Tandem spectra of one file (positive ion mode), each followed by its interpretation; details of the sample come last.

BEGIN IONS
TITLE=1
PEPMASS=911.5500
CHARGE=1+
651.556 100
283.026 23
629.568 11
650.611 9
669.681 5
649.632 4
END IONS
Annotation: Tentatively the lipid PI 40:7 (C49H81O13P, [M+H]+). What was isolated is the M+2 isotope of that ion. RT = 84.3 min

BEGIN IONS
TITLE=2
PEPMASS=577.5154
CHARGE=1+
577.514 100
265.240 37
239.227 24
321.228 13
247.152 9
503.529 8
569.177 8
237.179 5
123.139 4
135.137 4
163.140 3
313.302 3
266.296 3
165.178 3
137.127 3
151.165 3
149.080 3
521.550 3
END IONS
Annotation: Composition C37H69O4+; not identified further. A better scan would help confirm this. RT = 83.6 min

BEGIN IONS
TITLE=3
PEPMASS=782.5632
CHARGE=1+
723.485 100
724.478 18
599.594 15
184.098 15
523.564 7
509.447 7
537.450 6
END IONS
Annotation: Tentative composition C42H82NNaO8P+. RT = 83.5 min

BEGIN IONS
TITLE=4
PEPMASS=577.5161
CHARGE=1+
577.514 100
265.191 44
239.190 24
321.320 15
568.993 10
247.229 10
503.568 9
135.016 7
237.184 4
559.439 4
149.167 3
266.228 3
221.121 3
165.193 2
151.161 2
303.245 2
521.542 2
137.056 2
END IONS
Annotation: Tentative composition C37H69O4+. A better scan would help confirm this. RT = 84.7 min

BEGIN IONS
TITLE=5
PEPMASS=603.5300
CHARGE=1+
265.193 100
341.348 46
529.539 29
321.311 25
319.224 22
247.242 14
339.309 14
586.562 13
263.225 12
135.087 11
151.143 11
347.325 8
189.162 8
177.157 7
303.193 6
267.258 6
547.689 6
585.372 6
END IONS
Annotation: Tentative composition C39H71O4+. A better scan would help confirm this. RT = 83.2 min

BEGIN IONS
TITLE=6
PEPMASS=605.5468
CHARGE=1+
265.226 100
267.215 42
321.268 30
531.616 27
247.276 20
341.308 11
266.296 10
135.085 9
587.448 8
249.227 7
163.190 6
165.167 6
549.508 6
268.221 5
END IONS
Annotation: Tentative composition C39H73O4+. A better scan would help confirm this. RT = 84.2 min

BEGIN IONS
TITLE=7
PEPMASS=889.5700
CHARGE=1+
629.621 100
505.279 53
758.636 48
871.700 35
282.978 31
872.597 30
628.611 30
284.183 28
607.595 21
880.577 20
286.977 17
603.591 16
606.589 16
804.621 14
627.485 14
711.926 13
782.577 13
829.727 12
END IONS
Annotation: Tentative composition C47H86O13P+. Another ion of the same compound would help confirm this. RT = 84.1 min

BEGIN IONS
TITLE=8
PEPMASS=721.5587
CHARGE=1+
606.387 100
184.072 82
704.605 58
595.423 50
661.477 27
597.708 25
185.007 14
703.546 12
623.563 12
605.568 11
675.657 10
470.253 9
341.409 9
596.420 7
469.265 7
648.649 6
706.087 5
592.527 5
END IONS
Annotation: Tentative composition C42H78N2O5P+. A better scan would help confirm this. RT = 83.5 min

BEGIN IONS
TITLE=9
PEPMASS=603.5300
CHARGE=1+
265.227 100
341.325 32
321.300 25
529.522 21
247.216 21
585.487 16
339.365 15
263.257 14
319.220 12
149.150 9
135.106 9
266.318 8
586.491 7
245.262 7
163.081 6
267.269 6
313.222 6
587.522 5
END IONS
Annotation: Composition C39H71O4+; not identified further. A better scan would help confirm this. Some main peaks are unassigned, so the spectrum may be mixed. RT = 84.2 min

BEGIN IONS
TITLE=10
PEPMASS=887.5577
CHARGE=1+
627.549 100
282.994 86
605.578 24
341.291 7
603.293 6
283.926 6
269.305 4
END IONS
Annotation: Tentatively the lipid PI 38:4 (C47H83O13P, [M+H]+). A better scan would help confirm this. RT = 84.2 min.
Peak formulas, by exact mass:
  627.549 C45H71O+
  603.293 C29H48O11P+

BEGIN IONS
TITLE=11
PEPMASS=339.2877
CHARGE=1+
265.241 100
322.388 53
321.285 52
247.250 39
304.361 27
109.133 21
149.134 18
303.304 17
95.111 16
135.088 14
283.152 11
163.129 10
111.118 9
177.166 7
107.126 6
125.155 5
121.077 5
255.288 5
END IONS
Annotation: Composition C21H39O3+; not identified further. A better scan would help confirm this. Some main peaks are unassigned, so the spectrum may be mixed. RT = 84.1 min

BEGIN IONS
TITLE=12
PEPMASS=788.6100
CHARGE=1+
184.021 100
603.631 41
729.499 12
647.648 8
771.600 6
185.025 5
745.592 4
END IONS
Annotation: Tentative composition C44H87NO8P+. A better scan would help confirm this. RT = 85.1 min

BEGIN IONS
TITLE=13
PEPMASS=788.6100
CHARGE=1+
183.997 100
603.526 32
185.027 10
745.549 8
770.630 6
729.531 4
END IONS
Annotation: Tentative composition C44H87NO8P+. A better scan would help confirm this. Some main peaks are unassigned, so the spectrum may be mixed. RT = 84.0 min

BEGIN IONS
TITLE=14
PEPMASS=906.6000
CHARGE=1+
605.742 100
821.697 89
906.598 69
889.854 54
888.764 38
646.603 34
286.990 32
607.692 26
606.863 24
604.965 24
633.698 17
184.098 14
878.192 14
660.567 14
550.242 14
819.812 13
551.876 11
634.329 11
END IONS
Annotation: Tentative composition C47H89NO13P+. Another ion of the same compound would help confirm this. Some main peaks are unassigned, so the spectrum may be mixed. RT = 83.9 min

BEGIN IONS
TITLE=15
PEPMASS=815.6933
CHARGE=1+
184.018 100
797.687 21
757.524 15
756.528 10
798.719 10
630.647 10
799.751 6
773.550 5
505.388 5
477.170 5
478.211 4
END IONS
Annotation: Tentative composition C47H96N2O6P+. A better scan would help confirm this. RT = 83.8 min

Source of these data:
Source: Homo sapiens
MS platform: LTQ Orbitrap Velos
Preparation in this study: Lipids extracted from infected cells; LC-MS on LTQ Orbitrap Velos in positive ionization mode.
This injection: time: 48 h post-infection; strain: 2B4; method: lipidomics, positive ionization, LTQ Orbitrap Velos; material: cells; treatment: mock infection; dose: MOI 5
Study: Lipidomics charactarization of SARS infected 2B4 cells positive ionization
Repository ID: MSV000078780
